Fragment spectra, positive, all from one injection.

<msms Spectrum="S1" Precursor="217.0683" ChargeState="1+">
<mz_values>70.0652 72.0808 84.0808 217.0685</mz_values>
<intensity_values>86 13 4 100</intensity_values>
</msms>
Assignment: Small ions: 70.0652 C4H8N+. Commonly read as 70.0652 (proline immonium), though other structures fit. It comes off at 17 s.

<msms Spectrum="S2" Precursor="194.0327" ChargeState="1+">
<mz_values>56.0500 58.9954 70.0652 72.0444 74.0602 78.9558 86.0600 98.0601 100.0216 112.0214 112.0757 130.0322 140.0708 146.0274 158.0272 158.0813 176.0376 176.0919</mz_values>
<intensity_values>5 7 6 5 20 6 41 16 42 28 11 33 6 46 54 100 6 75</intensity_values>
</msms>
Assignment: Best ion formula, uncertain: C6H9KN3O2+. This ion alone may not settle the call. Much of the strong signal is not assigned to this ion. It comes off at 18 s.

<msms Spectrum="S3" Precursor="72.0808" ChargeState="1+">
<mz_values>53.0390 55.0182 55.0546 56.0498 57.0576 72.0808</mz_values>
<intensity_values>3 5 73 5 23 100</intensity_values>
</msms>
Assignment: The ion is C4H10N+. May be an in-source fragment. Confidence 1.00. It comes off at 14 s.
Assigned peaks: 72.0808 = C4H10N+ (precursor); 56.0498 = C3H6N+ loss of CH4; 55.0546 = C4H7+ loss of NH3

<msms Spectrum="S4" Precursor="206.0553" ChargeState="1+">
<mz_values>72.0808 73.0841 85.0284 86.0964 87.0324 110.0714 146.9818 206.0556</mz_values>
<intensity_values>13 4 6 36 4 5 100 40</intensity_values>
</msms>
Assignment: Tentatively Phosphocholine, C[N+](C)(C)CCOP(=O)([O-])O (C5H14NO4P, [M+Na]+). Confidence 0.70. It comes off at 20 s.
Chance of each structure for C5H14NO4P [M+Na]+: Phosphocholine, C[N+](C)(C)CCOP(=O)([O-])O (0.70); something else (0.30)
Assigned peaks: 206.0556 = C5H14NNaO4P+ (precursor); 146.9818 = C2H5NaO4P+ loss of C3H9N; 86.0964 = C5H12N+; 72.0808 = C4H10N+

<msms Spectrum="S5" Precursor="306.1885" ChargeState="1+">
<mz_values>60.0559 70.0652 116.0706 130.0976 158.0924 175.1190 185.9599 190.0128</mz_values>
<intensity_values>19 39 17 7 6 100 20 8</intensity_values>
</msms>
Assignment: Small ions: 158.0924 C6H12N3O2+, 130.0976 C5H12N3O+, 70.0652 C4H8N+. Commonly read as 70.0652 (proline immonium), though other structures fit. It comes off at 19 s.

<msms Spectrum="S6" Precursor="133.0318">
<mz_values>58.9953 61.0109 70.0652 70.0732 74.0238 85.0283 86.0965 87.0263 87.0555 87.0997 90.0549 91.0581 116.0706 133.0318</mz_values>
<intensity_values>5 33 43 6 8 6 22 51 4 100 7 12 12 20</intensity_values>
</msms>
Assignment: Precursor loses CH2O2 to 87.0263. Small ions: 85.0283 C4H5O2+. It comes off at 21 s.

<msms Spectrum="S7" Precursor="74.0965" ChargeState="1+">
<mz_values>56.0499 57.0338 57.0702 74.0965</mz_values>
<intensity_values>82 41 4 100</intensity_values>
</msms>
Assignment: Best ion formula, uncertain: C4H12N+. It comes off at 14 s.

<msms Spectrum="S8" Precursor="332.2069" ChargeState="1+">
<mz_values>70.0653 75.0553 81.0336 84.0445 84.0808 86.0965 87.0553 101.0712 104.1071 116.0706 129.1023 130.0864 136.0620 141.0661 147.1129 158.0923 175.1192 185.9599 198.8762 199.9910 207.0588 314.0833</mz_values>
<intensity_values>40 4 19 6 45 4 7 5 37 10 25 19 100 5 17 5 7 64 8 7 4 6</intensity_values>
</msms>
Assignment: Small ions: 147.1129 C6H15N2O2+, 136.0620 C5H6N5+, 130.0864 C6H12NO2+, 129.1023 C6H13N2O+, 116.0706 C5H10NO2+, 104.1071 C5H14NO+, 101.0712 C4H9N2O+, 87.0553 C3H7N2O+, 84.0808 C5H10N+, 84.0445 C4H6NO+, 81.0336 C5H5O+, 70.0653 C4H8N+. Commonly read as 136.0620 (protonated adenine), 104.1071 (choline), 84.0808 (lysine or pipecolate immonium), though other structures fit. It comes off at 14 s.

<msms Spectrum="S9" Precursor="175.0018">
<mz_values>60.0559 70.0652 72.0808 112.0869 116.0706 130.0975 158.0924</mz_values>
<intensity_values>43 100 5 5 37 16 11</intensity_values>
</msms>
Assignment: Best ion formula, uncertain: C5H4KN4O+. This ion alone may not settle the call. Much of the strong signal is not assigned to this ion. It comes off at 21 s.

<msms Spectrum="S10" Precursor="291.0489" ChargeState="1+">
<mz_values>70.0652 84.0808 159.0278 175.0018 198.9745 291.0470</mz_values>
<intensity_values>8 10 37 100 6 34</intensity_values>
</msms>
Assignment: Tentatively Deoxyinosine, O=c1[nH]cnc2c1ncn2C1CC(O)C(CO)O1 (C10H12N4O4, [M+K]+). This ion alone may not settle the call. Confidence 0.55. It comes off at 18 s.
Assigned peaks: 291.0470 = C10H12KN4O4+ (precursor); 84.0808 = C5H10N+; 70.0652 = C4H8N+

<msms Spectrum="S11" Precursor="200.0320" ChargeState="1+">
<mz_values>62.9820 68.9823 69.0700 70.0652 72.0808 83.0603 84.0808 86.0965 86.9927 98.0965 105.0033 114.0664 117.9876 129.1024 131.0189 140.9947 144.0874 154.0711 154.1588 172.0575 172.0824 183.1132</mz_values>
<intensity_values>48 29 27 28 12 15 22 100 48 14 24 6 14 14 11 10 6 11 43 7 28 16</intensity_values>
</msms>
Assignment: Small ions: 83.0603 C4H7N2+. It comes off at 17 s.

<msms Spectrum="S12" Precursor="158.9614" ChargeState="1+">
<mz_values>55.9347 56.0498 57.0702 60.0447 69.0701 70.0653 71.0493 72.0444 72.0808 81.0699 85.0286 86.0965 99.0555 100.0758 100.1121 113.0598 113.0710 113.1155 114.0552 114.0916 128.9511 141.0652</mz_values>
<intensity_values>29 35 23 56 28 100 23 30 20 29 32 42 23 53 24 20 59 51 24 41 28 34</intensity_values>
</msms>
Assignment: Likely iron adduct ion: FeC3H5NO3+. A better scan would help confirm this. Confidence 0.95. It comes off at 14 s.

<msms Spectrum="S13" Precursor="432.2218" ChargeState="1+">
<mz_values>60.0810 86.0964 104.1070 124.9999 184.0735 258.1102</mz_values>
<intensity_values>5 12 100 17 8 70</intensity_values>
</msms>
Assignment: Small ions: 104.1070 C5H14NO+, 86.0964 C5H12N+, 60.0810 C3H10N+. Commonly read as 104.1070 (choline), though other structures fit. It comes off at 16 s.

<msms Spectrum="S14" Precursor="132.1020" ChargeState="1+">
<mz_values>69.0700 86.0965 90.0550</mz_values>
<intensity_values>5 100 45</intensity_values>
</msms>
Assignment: [M+H]+ of C6H13NO2; a weak lead is Leucine, CC(C)CC(N)C(=O)O or something close to it. Class: Carboxylic acids and derivatives. Confidence 0.55. It comes off at 19 s.
Chance of each structure for C6H13NO2 [M+H]+: Leucine, CC(C)CC(N)C(=O)O (0.55); Isoleucine, CCC(C)C(N)C(=O)O (0.06); something else (0.39)
Assigned peaks: 90.0550 = C3H8NO2+ loss of C3H6; 86.0965 = C5H12N+ loss of CH2O2; 69.0700 = C5H9+ loss of CH5NO2

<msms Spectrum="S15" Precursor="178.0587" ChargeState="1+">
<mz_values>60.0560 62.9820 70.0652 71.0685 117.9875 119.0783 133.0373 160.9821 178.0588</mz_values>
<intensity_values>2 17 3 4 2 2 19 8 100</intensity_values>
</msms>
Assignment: histidine, NC(Cc1c[nH]cn1)C(=O)O; C6H9N3O2, [M+Na]+. No standard was run. It comes off at 17 s.

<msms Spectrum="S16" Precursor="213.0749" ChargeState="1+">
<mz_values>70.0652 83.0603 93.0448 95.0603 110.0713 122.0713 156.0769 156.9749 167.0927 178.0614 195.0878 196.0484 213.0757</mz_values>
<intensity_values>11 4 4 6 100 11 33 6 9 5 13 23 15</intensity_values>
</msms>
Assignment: [M+K]+ of C6H14N4O2; a weak lead is Arginine, NC(N)=NCCCC(N)C(=O)O or something close to it. Class: Carboxylic acids and derivatives. A better scan would help confirm this. Confidence 0.54. It comes off at 17 s.
Chance of each structure for C6H14N4O2 [M+K]+: Arginine, NC(N)=NCCCC(N)C(=O)O (0.30); something else (0.70)
Assigned peaks: 213.0757 = C6H14KN4O2+ (precursor); 196.0484 = C6H11KN3O2+ loss of NH3; 156.0769 = C6H10N3O2+ loss of H4KN; 122.0713 = C6H8N3+ loss of H6KNO2; 110.0713 = C5H8N3+; 95.0603 = C5H7N2+; 93.0448 = C5H5N2+; 83.0603 = C4H7N2+; 70.0652 = C4H8N+

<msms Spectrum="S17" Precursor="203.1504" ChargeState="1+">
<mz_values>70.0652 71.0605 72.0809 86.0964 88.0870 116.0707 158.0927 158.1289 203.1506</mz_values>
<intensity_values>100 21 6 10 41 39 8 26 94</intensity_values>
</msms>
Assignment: Tentatively Symmetric dimethylarginine, CN=C(NC)NCCCC(N)C(=O)O (C8H18N4O2, [M+H]+). Class: Carboxylic acids and derivatives. Confidence 0.52. It comes off at 16 s.
Chance of each structure for C8H18N4O2 [M+H]+: Symmetric dimethylarginine, CN=C(NC)NCCCC(N)C(=O)O (0.52); N,N-dimethylarginine, [H]N=C(NCCCC(N)C(=O)O)N(C)C (0.12); something else (0.36)
Assigned peaks: 203.1506 = C8H19N4O2+ (precursor); 158.1289 = C7H16N3O+ loss of CH3NO; 158.0927 = C6H12N3O2+ loss of C2H7N; 116.0707 = C5H10NO2+ loss of C3H9N3; 88.0870 = C3H10N3+; 86.0964 = C5H12N+; 72.0809 = C4H10N+; 71.0605 = C3H7N2+; 70.0652 = C4H8N+

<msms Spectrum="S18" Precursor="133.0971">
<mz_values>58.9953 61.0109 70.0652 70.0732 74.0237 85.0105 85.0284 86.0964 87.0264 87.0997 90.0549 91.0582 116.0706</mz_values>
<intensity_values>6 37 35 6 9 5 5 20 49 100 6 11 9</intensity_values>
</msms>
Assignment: The ion is C5H13N2O2+. May be an in-source fragment. Much of the strong signal is not assigned to this ion. It comes off at 21 s.

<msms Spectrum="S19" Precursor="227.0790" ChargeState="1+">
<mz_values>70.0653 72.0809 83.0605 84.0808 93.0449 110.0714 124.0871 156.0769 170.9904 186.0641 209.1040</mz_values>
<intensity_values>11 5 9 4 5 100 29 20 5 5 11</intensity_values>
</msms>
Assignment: The ion is C11H12N2NaO2+. This ion alone may not settle the call. It comes off at 18 s.

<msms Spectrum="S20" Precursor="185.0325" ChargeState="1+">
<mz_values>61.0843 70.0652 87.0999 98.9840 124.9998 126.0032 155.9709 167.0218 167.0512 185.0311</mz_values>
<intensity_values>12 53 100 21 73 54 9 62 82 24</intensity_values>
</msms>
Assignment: Best ion formula, uncertain: C5H10KN2O3+. A better scan would help confirm this. It comes off at 16 s.

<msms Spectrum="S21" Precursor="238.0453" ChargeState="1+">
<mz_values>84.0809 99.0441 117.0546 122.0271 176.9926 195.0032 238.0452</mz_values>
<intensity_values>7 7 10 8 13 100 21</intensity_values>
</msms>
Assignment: Likely glycerol-3-phosphoethanolamine, NCCOP(=O)(O)OCC(O)CO (C5H14NO6P, [M+Na]+). Confidence 0.77. It comes off at 20 s.
Chance of each structure for C5H14NO6P [M+Na]+: glycerol-3-phosphoethanolamine, NCCOP(=O)(O)OCC(O)CO (0.77); something else (0.23)
Assigned peaks: 238.0452 = C5H14NNaO6P+ (precursor); 195.0032 = C3H9NaO6P+ loss of C2H5N; 176.9926 = C3H7NaO5P+ loss of C2H7NO; 117.0546 = C5H9O3+; 99.0441 = C5H7O2+; 84.0809 = C5H10N+

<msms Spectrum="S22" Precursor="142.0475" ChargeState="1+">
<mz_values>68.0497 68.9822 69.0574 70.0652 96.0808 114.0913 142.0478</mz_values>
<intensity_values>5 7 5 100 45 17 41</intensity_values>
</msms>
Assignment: Likely formula C4H9NO3 ([M+Na]+, ion C4H9NNaO3+). Class: Carboxylic acids and derivatives. Confidence 0.84. It comes off at 18 s.
Chance of each structure for C4H9NO3 [M+Na]+: Homoserine, NC(CCO)C(=O)O (0.26); threonine, CC(O)C(N)C(=O)O (0.19); something else (0.55)
Assigned peaks: 142.0478 = C4H9NNaO3+ (precursor); 68.0497 = C4H6N+ loss of H3NaO3

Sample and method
Organism or sample type: Mus musculus
Acquired on: Q Exactive
Treatment: Trypanosoma cruzi infection
Distance from anus: 35 cm
Setting: jejunum
Time: 89 days post infection
Health: Chagas disease
Material: small intestine tissue
Method: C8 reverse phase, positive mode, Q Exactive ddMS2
Dataset: Mice GIMap Small-Intestine Positive
